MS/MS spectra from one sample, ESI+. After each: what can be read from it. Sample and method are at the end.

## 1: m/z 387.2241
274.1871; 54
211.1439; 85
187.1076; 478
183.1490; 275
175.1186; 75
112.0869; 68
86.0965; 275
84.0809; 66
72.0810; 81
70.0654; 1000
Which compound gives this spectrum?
Ion formula probably C17H31N4O6+. The call may need more than this one scan. tR 36 s.
Peaks:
- 70.0654 C4H8N+
- 72.0810 C4H10N+
- 84.0809 C5H10N+
- 86.0965 C5H12N+
- 112.0869 C5H10N3+
- 175.1186 C6H15N4O2+
- 183.1490 C10H19N2O+
- 187.1076 C8H15N2O3+
- 211.1439 C11H19N2O2+ (loss of C6H12N2O4)

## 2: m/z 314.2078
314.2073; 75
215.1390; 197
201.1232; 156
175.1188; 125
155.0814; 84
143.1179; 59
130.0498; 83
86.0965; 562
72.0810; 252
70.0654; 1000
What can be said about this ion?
Ion formula probably C15H28N3O4+. Another ion of the same compound would help confirm this. tR 36 s.
Peaks:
- 70.0654 C4H8N+
- 72.0810 C4H10N+
- 86.0965 C5H12N+
- 130.0498 C5H8NO3+ (loss of C10H20N2O)
- 143.1179 C7H15N2O+ (loss of C8H13NO3)
- 155.0814 C7H11N2O2+ (loss of C8H17NO2)
- 201.1232 C9H17N2O3+ (loss of C6H11NO)
- 215.1390 C10H19N2O3+ (loss of C5H9NO)
- 314.2073 precursor

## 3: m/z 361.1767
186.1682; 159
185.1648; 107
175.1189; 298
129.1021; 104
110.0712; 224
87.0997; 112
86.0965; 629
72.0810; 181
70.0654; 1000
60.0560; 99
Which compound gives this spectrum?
Small ions: 129.1021 C6H13N2O+, 110.0712 C5H8N3+, 86.0965 C5H12N+, 72.0810 C4H10N+, 70.0654 C4H8N+. Often a marker: 110.0712 (histidine immonium), 86.0965 (leucine or isoleucine immonium), 70.0654 (proline immonium); isomers are possible. tR 37 s.

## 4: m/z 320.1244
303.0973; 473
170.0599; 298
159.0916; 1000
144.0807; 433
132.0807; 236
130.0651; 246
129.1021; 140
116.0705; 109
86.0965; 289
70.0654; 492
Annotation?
[M+H]+ of C15H17N3O5; probably Tryptophyl-Aspartate, NC(Cc1c[nH]c2ccccc12)C(=O)NC(CC(=O)O)C(=O)O or a near isomer. Class: Carboxylic acids and derivatives. tR 38 s.
Peaks:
- 70.0654 C4H8N+
- 86.0965 C5H12N+
- 116.0705 C5H10NO2+
- 129.1021 C6H13N2O+ (loss of C9H5NO4)
- 130.0651 C9H8N+ (loss of C6H10N2O5)
- 132.0807 C9H10N+ (loss of C6H8N2O5)
- 144.0807 C10H10N+ (loss of C5H8N2O5)
- 159.0916 C10H11N2+ (loss of C5H7NO5)
- 170.0599 C11H8NO+ (loss of C4H10N2O4)
- 303.0973 C15H15N2O5+ (loss of NH3)
Structure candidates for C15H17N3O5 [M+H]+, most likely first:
- Tryptophyl-Aspartate, NC(Cc1c[nH]c2ccccc12)C(=O)NC(CC(=O)O)C(=O)O 0.70
- none of these 0.30

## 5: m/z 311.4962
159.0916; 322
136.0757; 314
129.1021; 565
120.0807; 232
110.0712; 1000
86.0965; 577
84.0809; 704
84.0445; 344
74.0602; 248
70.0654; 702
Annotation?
Small ions: 110.0712 C5H8N3+, 86.0965 C5H12N+, 84.0809 C5H10N+, 84.0445 C4H6NO+, 74.0602 C3H8NO+, 70.0654 C4H8N+. Often a marker: 110.0712 (histidine immonium), 86.0965 (leucine or isoleucine immonium), 84.0809 (lysine or pipecolate immonium); isomers are possible. tR 39 s.

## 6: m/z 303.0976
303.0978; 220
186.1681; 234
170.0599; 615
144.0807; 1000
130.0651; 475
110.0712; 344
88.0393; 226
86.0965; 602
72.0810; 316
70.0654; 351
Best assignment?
Ion formula probably C10H20N2NaO5S+. Another ion of the same compound would help confirm this. tR 39 s.
Peaks:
- 70.0654 C4H8N+
- 72.0810 C4H10N+
- 86.0965 C5H12N+
- 88.0393 C3H6NO2+
- 130.0651 C9H8N+ (loss of CH12NNaO5S)
- 144.0807 C10H10N+ (loss of H10NNaO5S)
- 303.0978 precursor

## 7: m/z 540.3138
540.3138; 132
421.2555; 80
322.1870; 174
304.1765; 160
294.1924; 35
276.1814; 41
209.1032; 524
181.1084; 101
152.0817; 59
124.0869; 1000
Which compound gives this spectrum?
C24H42N7O7+; most likely C24H41N7O7 as [M+H]+. No structure assigned. Class: Polypeptides. tR 41 s.
Peaks:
- 124.0869 C6H10N3+
- 152.0817 C7H10N3O+
- 181.1084 C8H13N4O+
- 209.1032 C9H13N4O2+
- 304.1765 C15H22N5O2+
- 421.2555 C20H33N6O4+ (loss of C4H9NO3)
- 540.3138 precursor

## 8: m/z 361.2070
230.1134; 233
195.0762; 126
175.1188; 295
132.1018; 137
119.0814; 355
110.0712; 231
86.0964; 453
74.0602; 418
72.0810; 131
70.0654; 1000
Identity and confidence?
Tentative formulas, best first: C15H29N4O6+ (score 0.53, explains 92%). If right, neutral C15H28N4O6, [M+H]+. Under C15H29N4O6+: main product ions: 230.1134 C9H16N3O4+, 195.0762 C9H11N2O3+, 175.1188 C6H15N4O2+, 132.1018 C6H14NO2+, 119.0814 C4H11N2O2+, 110.0712 C5H8N3+, 86.0964 C5H12N+, 74.0602 C3H8NO+, 72.0810 C4H10N+, 70.0654 C4H8N+. tR 42 s.

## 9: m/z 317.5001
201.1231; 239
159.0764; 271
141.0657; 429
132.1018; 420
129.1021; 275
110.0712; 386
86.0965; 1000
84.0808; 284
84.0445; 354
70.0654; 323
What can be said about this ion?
Small ions: 110.0712 C5H8N3+, 86.0965 C5H12N+, 84.0808 C5H10N+, 84.0445 C4H6NO+, 70.0654 C4H8N+. Often a marker: 110.0712 (histidine immonium), 86.0965 (leucine or isoleucine immonium), 84.0808 (lysine or pipecolate immonium); isomers are possible. tR 42 s.

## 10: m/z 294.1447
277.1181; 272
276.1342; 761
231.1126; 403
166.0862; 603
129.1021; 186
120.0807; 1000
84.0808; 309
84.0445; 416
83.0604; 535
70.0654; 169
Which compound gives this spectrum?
Tentatively Gln-Phe, NC(=O)CCC(N)C(=O)NC(Cc1ccccc1)C(=O)O or a related isomer (C14H19N3O4, [M+H]+). Class: Carboxylic acids and derivatives. tR 44 s.
Peaks:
- 70.0654 C4H8N+
- 83.0604 C4H7N2+
- 84.0445 C4H6NO+
- 84.0808 C5H10N+
- 120.0807 C8H10N+ (loss of C6H10N2O4)
- 129.1021 C6H13N2O+ (loss of C8H7NO3)
- 166.0862 C9H12NO2+ (loss of C5H8N2O2)
- 231.1126 C13H15N2O2+ (loss of CH5NO2)
- 276.1342 C14H18N3O3+ (loss of H2O)
- 277.1181 C14H17N2O4+ (loss of NH3)
Structure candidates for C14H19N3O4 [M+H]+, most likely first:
- Gln-Phe, NC(=O)CCC(N)C(=O)NC(Cc1ccccc1)C(=O)O 0.68
- none of these 0.32

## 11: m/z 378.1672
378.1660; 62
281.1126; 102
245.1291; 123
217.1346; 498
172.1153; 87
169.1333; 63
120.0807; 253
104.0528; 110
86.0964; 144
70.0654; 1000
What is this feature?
Tentatively Pro-Phe-Asp, O=C(O)CC(NC(=O)C(Cc1ccccc1)NC(=O)C1CCCN1)C(=O)O or a related isomer (C18H23N3O6, [M+H]+). tR 45 s.
Peaks:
- 70.0654 C4H8N+
- 86.0964 C5H12N+
- 120.0807 C8H10N+
- 169.1333 C9H17N2O+
- 245.1291 C14H17N2O2+ (loss of C4H7NO4)
- 281.1126 C13H17N2O5+ (loss of C5H7NO)
- 378.1660 precursor
Structure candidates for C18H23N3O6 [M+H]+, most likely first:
- Pro-Phe-Asp, O=C(O)CC(NC(=O)C(Cc1ccccc1)NC(=O)C1CCCN1)C(=O)O 0.67
- none of these 0.33

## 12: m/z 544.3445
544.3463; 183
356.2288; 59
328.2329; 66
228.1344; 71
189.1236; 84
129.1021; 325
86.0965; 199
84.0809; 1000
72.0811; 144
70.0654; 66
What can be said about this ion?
Small ions: 129.1021 C6H13N2O+, 86.0965 C5H12N+, 84.0809 C5H10N+, 72.0811 C4H10N+, 70.0654 C4H8N+. Often a marker: 86.0965 (leucine or isoleucine immonium), 84.0809 (lysine or pipecolate immonium); isomers are possible. tR 49 s.

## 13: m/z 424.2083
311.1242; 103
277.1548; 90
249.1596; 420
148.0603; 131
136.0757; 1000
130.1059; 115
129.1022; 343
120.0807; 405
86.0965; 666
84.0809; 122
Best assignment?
Tentative formulas, best first: C20H30N3O7+ (score 0.12, explains 93%). Small ions: 148.0603 C5H10NO4+, 136.0757 C8H10NO+, 129.1022 C6H13N2O+, 120.0807 C8H10N+, 86.0965 C5H12N+, 84.0809 C5H10N+. Often a marker: 136.0757 (tyrosine immonium), 120.0807 (phenylalanine immonium), 86.0965 (leucine or isoleucine immonium); isomers are possible. tR 54 s.

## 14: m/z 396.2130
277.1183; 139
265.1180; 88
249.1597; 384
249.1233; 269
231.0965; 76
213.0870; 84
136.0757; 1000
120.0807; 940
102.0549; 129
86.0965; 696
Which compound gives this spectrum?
Tentatively Leu-Tyr-Thr, CC(C)CC(N)C(=O)NC(Cc1ccc(O)cc1)C(=O)NC(C(=O)O)C(C)O or a related isomer (C19H29N3O6, [M+H]+). tR 55 s.
Peaks:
- 86.0965 C5H12N+
- 102.0549 C4H8NO2+
- 120.0807 C8H10N+
- 136.0757 C8H10NO+
- 213.0870 C9H13N2O4+ (loss of C10H17NO2)
- 231.0965 C9H15N2O5+ (loss of C10H15NO)
- 249.1233 C13H17N2O3+ (loss of C6H13NO3)
- 249.1597 C14H21N2O2+ (loss of C5H9NO4)
- 265.1180 C13H17N2O4+ (loss of C6H13NO2)
- 277.1183 C14H17N2O4+ (loss of C5H13NO2)

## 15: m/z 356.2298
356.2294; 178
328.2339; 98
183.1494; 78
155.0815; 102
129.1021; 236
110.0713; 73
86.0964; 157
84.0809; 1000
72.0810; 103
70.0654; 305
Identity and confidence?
Tentative formulas, best first: C16H30N5O4+ (score 0.73, explains 97%). If right, neutral C16H29N5O4, [M+H]+. Under C16H30N5O4+: peaks explained: 328.2339 C15H30N5O3+, 183.1494 C10H19N2O+, 155.0815 C7H11N2O2+, 129.1021 C6H13N2O+, 110.0713 C5H8N3+, 86.0964 C5H12N+, 84.0809 C5H10N+, 72.0810 C4H10N+, 70.0654 C4H8N+. tR 56 s.

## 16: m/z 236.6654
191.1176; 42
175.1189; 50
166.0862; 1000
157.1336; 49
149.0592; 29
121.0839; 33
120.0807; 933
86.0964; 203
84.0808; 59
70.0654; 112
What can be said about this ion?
No annotation. tR 59 s.

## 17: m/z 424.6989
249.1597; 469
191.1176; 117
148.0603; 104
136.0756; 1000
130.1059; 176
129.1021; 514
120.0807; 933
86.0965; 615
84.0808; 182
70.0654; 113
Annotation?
Small ions: 148.0603 C5H10NO4+, 136.0756 C8H10NO+, 129.1021 C6H13N2O+, 120.0807 C8H10N+, 86.0965 C5H12N+, 84.0808 C5H10N+, 70.0654 C4H8N+. Often a marker: 136.0756 (tyrosine immonium), 120.0807 (phenylalanine immonium), 86.0965 (leucine or isoleucine immonium); isomers are possible. tR 63 s.

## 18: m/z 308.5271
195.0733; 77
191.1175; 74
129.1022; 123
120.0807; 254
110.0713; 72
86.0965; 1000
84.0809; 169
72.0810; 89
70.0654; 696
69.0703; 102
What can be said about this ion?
Small ions: 86.0965 C5H12N+, 84.0809 C5H10N+, 72.0810 C4H10N+, 70.0654 C4H8N+, 69.0703 C5H9+. Often a marker: 86.0965 (leucine or isoleucine immonium), 84.0809 (lysine or pipecolate immonium), 70.0654 (proline immonium); isomers are possible. tR 63 s.

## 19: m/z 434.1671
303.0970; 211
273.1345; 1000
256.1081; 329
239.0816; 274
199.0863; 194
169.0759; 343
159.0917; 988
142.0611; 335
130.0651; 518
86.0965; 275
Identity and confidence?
Tentative formulas, best first: C19H24N5O7+ (score 0.76, explains 100%). If right, neutral C19H23N5O7, [M+H]+. Under C19H24N5O7+: main product ions: 303.0970 C15H15N2O5+, 273.1345 C14H17N4O2+, 256.1081 C14H14N3O2+, 239.0816 C14H11N2O2+, 199.0863 C12H11N2O+, 169.0759 C11H9N2+, 159.0917 C10H11N2+, 142.0611 C5H8N3O2+, 130.0651 C9H8N+, 86.0965 C5H12N+. tR 65 s.

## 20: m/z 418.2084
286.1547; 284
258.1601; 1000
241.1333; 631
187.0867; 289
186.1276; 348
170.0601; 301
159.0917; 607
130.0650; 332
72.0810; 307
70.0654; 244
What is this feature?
[M+H]+ of C20H27N5O5; probably CC(C)C(NC(=O)C(N)Cc1c[nH]c2ccccc12)C(=O)NC(CC(N)=O)C(=O)O or a near isomer. Class: Polypeptides. tR 66 s.
Peaks:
- 70.0654 C4H8N+
- 72.0810 C4H10N+
- 130.0650 C9H8N+
- 159.0917 C10H11N2+
- 170.0601 C11H8NO+
- 186.1276 C13H16N+
- 187.0867 C11H11N2O+
- 241.1333 C15H17N2O+ (loss of C5H11N3O4)
- 258.1601 C15H20N3O+ (loss of C5H8N2O4)
- 286.1547 C16H20N3O2+ (loss of C4H8N2O3)
Structure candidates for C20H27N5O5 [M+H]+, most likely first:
- CC(C)C(NC(=O)C(N)Cc1c[nH]c2ccccc12)C(=O)NC(CC(N)=O)C(=O)O 0.74
- none of these 0.26

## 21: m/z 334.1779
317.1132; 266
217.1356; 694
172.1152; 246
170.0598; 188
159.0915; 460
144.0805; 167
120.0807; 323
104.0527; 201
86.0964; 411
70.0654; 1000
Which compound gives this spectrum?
Ion formula probably C17H24N3O4+. tR 70 s.
Peaks:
- 70.0654 C4H8N+
- 86.0964 C5H12N+
- 120.0807 C8H10N+
- 144.0805 C10H10N+ (loss of C7H14N2O4)
- 159.0915 C10H11N2+ (loss of C7H13NO4)
- 170.0598 C11H8NO+ (loss of C6H16N2O3)

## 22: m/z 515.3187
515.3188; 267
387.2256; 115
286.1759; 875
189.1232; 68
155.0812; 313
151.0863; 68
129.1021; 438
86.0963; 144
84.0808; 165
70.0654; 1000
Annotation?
C23H43N6O7+; most likely C23H42N6O7 as [M+H]+. No structure assigned. tR 73 s.
Peaks:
- 70.0654 C4H8N+
- 84.0808 C5H10N+
- 86.0963 C5H12N+
- 129.1021 C6H13N2O+
- 151.0863 C8H11N2O+
- 155.0812 C7H11N2O2+
- 189.1232 C8H17N2O3+
- 286.1759 C13H24N3O4+
- 515.3188 precursor
Structure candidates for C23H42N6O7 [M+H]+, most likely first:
- CC(C)CC(NC(=O)CNC(=O)C1CCCN1C(=O)C(NC(=O)C(N)CCCCN)C(C)O)C(=O)O (in silico) 0.09
- CCC(C)C(NC(=O)C1CCCN1C(=O)C(CCCCN)NC(=O)C(N)C(C)O)C(=O)NCC(=O)O (in silico) 0.03
- none of these 0.88

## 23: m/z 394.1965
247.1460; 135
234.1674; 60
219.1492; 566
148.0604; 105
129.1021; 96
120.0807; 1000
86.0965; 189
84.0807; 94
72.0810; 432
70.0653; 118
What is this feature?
Tentatively Val-Phe-Glu, CC(C)C(N)C(=O)NC(Cc1ccccc1)C(=O)NC(CCC(=O)O)C(=O)O or a related isomer (C19H27N3O6, [M+H]+). tR 73 s.
Peaks:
- 70.0653 C4H8N+
- 72.0810 C4H10N+
- 84.0807 C5H10N+
- 86.0965 C5H12N+
- 120.0807 C8H10N+
- 129.1021 C6H13N2O+
- 148.0604 C5H10NO4+
- 219.1492 C13H19N2O+ (loss of C6H9NO5)
Structure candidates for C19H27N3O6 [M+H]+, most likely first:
- Val-Phe-Glu, CC(C)C(N)C(=O)NC(Cc1ccccc1)C(=O)NC(CCC(=O)O)C(=O)O 0.53
- none of these 0.47

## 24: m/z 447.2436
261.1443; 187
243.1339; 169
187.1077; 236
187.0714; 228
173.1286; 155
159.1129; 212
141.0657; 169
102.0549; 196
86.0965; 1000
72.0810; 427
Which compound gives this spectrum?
C19H35N4O8+; most likely C19H34N4O8 as [M+H]+. No structure assigned. tR 73 s.
Peaks:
- 72.0810 C4H10N+
- 86.0965 C5H12N+
- 102.0549 C4H8NO2+
- 141.0657 C6H9N2O2+
- 159.1129 C7H15N2O2+
- 173.1286 C8H17N2O2+
- 187.0714 C7H11N2O4+
- 187.1077 C8H15N2O3+
- 243.1339 C11H19N2O4+
- 261.1443 C11H21N2O5+ (loss of C8H14N2O3)

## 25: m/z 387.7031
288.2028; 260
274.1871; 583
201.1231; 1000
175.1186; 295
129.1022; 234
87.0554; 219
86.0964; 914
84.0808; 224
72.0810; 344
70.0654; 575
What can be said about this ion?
Small ions: 129.1022 C6H13N2O+, 87.0554 C3H7N2O+, 86.0964 C5H12N+, 84.0808 C5H10N+, 72.0810 C4H10N+, 70.0654 C4H8N+. Often a marker: 86.0964 (leucine or isoleucine immonium), 84.0808 (lysine or pipecolate immonium), 70.0654 (proline immonium); isomers are possible. tR 74 s.

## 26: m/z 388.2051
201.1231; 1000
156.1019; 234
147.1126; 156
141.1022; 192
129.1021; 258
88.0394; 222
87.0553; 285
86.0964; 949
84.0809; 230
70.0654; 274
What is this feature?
Small ions: 156.1019 C8H14NO2+, 147.1126 C6H15N2O2+, 141.1022 C7H13N2O+, 129.1021 C6H13N2O+, 88.0394 C3H6NO2+, 87.0553 C3H7N2O+, 86.0964 C5H12N+, 84.0809 C5H10N+, 70.0654 C4H8N+. Often a marker: 86.0964 (leucine or isoleucine immonium), 84.0809 (lysine or pipecolate immonium), 70.0654 (proline immonium); isomers are possible. tR 74 s.

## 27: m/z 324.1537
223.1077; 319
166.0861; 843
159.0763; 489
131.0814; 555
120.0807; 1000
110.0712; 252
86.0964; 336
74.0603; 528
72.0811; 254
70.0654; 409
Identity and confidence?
[M+H]+ of C15H21N3O5; probably Thr-Gly-Phe, CC(O)C(N)C(=O)NCC(=O)NC(Cc1ccccc1)C(=O)O or a near isomer. Class: Polypeptides. tR 75 s.
Peaks:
- 70.0654 C4H8N+
- 72.0811 C4H10N+
- 74.0603 C3H8NO+
- 86.0964 C5H12N+
- 110.0712 C5H8N3+
- 120.0807 C8H10N+
- 131.0814 C5H11N2O2+ (loss of C10H11NO3)
- 159.0763 C6H11N2O3+ (loss of C9H11NO2)
- 166.0861 C9H12NO2+ (loss of C6H10N2O3)
- 223.1077 C11H15N2O3+ (loss of C4H7NO2)
Structure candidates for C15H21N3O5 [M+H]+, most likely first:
- Thr-Gly-Phe, CC(O)C(N)C(=O)NCC(=O)NC(Cc1ccccc1)C(=O)O 0.74
- none of these 0.26

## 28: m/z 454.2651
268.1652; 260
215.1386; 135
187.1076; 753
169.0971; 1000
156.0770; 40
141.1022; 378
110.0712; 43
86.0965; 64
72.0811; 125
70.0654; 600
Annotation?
Small ions: 169.0971 C8H13N2O2+, 141.1022 C7H13N2O+, 86.0965 C5H12N+, 72.0811 C4H10N+, 70.0654 C4H8N+. Often a marker: 70.0654 (proline immonium); isomers are possible. tR 77 s.

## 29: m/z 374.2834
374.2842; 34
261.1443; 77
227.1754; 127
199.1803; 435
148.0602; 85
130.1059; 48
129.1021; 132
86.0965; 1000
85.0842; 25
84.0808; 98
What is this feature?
Small ions: 129.1021 C6H13N2O+, 86.0965 C5H12N+, 84.0808 C5H10N+. Often a marker: 86.0965 (leucine or isoleucine immonium); isomers are possible. tR 78 s.

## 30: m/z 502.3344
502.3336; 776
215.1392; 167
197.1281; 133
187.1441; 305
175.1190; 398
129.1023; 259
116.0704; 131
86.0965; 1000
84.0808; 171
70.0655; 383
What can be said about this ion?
Small ions: 129.1023 C6H13N2O+, 116.0704 C5H10NO2+, 86.0965 C5H12N+, 84.0808 C5H10N+, 70.0655 C4H8N+. Often a marker: 86.0965 (leucine or isoleucine immonium), 84.0808 (lysine or pipecolate immonium), 70.0655 (proline immonium); isomers are possible. tR 78 s.

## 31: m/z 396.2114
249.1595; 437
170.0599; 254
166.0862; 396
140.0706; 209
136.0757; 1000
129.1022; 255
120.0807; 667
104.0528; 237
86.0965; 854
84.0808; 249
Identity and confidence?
Tentatively Leu-Tyr-Thr, CC(C)CC(N)C(=O)NC(Cc1ccc(O)cc1)C(=O)NC(C(=O)O)C(C)O or a related isomer (C19H29N3O6, [M+H]+). tR 78 s.
Peaks:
- 84.0808 C5H10N+
- 86.0965 C5H12N+
- 120.0807 C8H10N+
- 129.1022 C6H13N2O+
- 136.0757 C8H10NO+
- 140.0706 C7H10NO2+
- 166.0862 C9H12NO2+
- 170.0599 C11H8NO+
- 249.1595 C14H21N2O2+ (loss of C5H9NO4)

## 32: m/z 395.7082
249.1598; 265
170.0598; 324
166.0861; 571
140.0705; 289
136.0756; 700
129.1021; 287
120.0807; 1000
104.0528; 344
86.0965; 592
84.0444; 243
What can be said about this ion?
Small ions: 140.0705 C7H10NO2+, 136.0756 C8H10NO+, 129.1021 C6H13N2O+, 120.0807 C8H10N+, 86.0965 C5H12N+, 84.0444 C4H6NO+. Often a marker: 136.0756 (tyrosine immonium), 120.0807 (phenylalanine immonium), 86.0965 (leucine or isoleucine immonium); isomers are possible. tR 79 s.

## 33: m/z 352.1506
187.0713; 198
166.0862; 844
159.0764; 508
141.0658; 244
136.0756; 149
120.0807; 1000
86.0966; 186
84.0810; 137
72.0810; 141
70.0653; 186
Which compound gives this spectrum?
[M+H]+ of C16H21N3O6; probably Glu-Gly-Phe, NC(CCC(=O)O)C(=O)NCC(=O)NC(Cc1ccccc1)C(=O)O or a near isomer. Class: Polypeptides. tR 80 s.
Peaks:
- 70.0653 C4H8N+
- 72.0810 C4H10N+
- 84.0810 C5H10N+
- 86.0966 C5H12N+
- 120.0807 C8H10N+
- 136.0756 C8H10NO+
- 141.0658 C6H9N2O2+
- 159.0764 C6H11N2O3+ (loss of C10H11NO3)
- 166.0862 C9H12NO2+ (loss of C7H10N2O4)
- 187.0713 C7H11N2O4+ (loss of C9H11NO2)
Structure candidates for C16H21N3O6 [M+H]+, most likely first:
- Glu-Gly-Phe, NC(CCC(=O)O)C(=O)NCC(=O)NC(Cc1ccccc1)C(=O)O 0.73
- none of these 0.27

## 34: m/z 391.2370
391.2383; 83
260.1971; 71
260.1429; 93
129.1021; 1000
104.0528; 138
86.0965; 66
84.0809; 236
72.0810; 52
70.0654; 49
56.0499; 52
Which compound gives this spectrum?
Tentatively Leu-Lys-Met, CSCCC(NC(=O)C(CCCCN)NC(=O)C(N)CC(C)C)C(=O)O or a related isomer (C17H34N4O4S, [M+H]+). Class: Polypeptides. tR 81 s.
Peaks:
- 56.0499 C3H6N+
- 70.0654 C4H8N+
- 72.0810 C4H10N+
- 84.0809 C5H10N+
- 86.0965 C5H12N+
- 104.0528 C4H10NS+
- 129.1021 C6H13N2O+
- 260.1429 C11H22N3O2S+ (loss of C6H13NO2)
- 260.1971 C12H26N3O3+ (loss of C5H9NOS)
- 391.2383 precursor

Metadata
Source given for the study: environmental samples
Acquired on: Q Exactive
Sample: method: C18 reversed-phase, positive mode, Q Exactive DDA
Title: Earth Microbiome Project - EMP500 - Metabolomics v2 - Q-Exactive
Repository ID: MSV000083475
